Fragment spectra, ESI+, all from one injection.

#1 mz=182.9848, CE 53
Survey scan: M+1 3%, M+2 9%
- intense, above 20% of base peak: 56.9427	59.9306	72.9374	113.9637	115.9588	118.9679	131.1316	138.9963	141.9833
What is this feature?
Likely inorganic or metal-containing ion. RT = 25.1 min

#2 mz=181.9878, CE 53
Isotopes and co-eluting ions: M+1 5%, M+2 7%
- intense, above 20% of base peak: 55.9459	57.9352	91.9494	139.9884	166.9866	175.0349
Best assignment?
Likely inorganic or metal-containing ion. RT = 25.1 min

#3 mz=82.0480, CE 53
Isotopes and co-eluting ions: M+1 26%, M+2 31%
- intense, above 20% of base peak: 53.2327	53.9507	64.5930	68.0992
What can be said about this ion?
The ion is C4H5N2+. The selected precursor is its M+1 isotope peak. RT = 25.1 min

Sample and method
Organism: Rattus norvegicus
MS platform: Thermo Q Exactive Orbitrap
Run details: material: serum; treatment: vehicle (saline); time: 3 weeks treatment; health: chronic social isolation (depression model); chromatography: HILIC; SeQuant ZIC-HILIC (150 x 2.1mm,5um); group: Chronic social isolation
Project: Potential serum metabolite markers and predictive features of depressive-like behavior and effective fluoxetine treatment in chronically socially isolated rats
